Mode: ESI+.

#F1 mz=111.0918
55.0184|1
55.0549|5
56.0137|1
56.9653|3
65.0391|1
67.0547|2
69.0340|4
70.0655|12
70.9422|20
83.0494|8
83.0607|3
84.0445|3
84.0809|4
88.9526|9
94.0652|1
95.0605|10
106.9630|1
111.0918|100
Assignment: Ion formula C6H11N2+; adduct and structure open. Eluted at 0.4 min.

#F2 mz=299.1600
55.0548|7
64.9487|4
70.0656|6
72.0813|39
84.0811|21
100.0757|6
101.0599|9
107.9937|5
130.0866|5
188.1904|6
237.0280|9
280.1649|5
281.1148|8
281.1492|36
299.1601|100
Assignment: Tentative composition C14H23N2O5+. This scan alone may not settle the call. Eluted at 0.4 min.
Peaks: m/z 55.0548 C4H7+ | m/z 70.0656 C4H8N+ | m/z 72.0813 C4H10N+ | m/z 84.0811 C5H10N+ | m/z 100.0757 C5H10NO+ | m/z 101.0599 C5H9O2+ | m/z 107.9937 CH2NO5+ | m/z 130.0866 C6H12NO2+ | m/z 281.1492 C14H21N2O4+ loss of H2O | m/z 299.1601 C14H23N2O5+ (precursor)

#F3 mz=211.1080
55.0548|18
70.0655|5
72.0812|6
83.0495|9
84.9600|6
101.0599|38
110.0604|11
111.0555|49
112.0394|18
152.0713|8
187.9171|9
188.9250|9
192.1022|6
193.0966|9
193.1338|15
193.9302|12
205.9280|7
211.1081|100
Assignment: C10H15N2O3+; most likely C10H14N2O3 as [M+H]+. No structure assigned. Eluted at 0.5 min.
Peaks: m/z 55.0548 C4H7+ | m/z 70.0655 C4H8N+ | m/z 72.0812 C4H10N+ | m/z 83.0495 C5H7O+ | m/z 101.0599 C5H9O2+ | m/z 110.0604 C6H8NO+ | m/z 111.0555 C5H7N2O+ | m/z 112.0394 C5H6NO2+ loss of C5H9NO | m/z 152.0713 C8H10NO2+ loss of C2H5NO | m/z 193.0966 C10H13N2O2+ loss of H2O | m/z 211.1081 C10H15N2O3+ (precursor)

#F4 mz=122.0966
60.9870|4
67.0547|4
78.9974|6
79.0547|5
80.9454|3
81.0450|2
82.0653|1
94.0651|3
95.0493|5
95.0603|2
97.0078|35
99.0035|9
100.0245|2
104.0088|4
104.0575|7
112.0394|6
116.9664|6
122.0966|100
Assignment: Tentative composition C8H12N+. This scan alone may not settle the call. Eluted at 0.5 min.

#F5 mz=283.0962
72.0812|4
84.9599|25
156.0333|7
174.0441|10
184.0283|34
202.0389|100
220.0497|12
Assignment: Likely calcium adduct ion: CaC11H19N2O4+. Eluted at 0.5 min.

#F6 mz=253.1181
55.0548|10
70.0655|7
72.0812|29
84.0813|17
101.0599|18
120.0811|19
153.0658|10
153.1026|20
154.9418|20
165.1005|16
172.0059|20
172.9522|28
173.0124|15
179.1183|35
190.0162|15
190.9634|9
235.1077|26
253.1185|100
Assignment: [M+H]+ of C12H16N2O4; a weak lead is H-Phe-Ser-OH, NC(Cc1ccccc1)C(=O)NC(CO)C(=O)O or something close to it. This scan alone may not settle the call. Eluted at 0.5 min.
Ranked candidates for C12H16N2O4 [M+H]+: H-Phe-Ser-OH, NC(Cc1ccccc1)C(=O)NC(CO)C(=O)O (0.55) | none of these (0.45)
Peaks: m/z 55.0548 C4H7+ | m/z 70.0655 C4H8N+ | m/z 72.0812 C4H10N+ | m/z 84.0813 C5H10N+ | m/z 101.0599 C5H9O2+ | m/z 120.0811 C8H10N+ | m/z 153.0658 C7H9N2O2+ | m/z 153.1026 C8H13N2O+ | m/z 179.1183 C10H15N2O+ loss of C2H2O3 | m/z 235.1077 C12H15N2O3+ loss of H2O | m/z 253.1185 C12H17N2O4+ (precursor)

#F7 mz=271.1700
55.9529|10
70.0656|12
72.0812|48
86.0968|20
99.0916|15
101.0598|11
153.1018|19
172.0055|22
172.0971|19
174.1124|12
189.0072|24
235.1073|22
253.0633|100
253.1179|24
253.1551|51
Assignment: Fragments with one fitting formula: 101.0598 C5H9O2+, 99.0916 C5H11N2+, 86.0968 C5H12N+, 72.0812 C4H10N+, 70.0656 C4H8N+. Possible markers: 86.0968 (leucine or isoleucine immonium). Eluted at 0.5 min.

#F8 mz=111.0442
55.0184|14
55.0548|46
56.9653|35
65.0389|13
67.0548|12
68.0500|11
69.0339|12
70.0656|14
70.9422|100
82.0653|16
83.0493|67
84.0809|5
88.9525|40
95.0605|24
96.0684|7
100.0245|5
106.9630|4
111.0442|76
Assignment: Precursor loses CO to 83.0493, C2H2O to 69.0339, CO2 to 67.0548, CH2O2 to 65.0389. Fragments with one fitting formula: 83.0493 C5H7O+, 69.0339 C4H5O+, 67.0548 C5H7+, 65.0389 C5H5+, 55.0184 C3H3O+. Eluted at 0.5 min.

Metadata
Organism: Homo sapiens
Instrument: Q Exactive
Run details: extract: 80% methanol; material: saliva; time: waking
Study: SEED - Saliva Dataset
Repository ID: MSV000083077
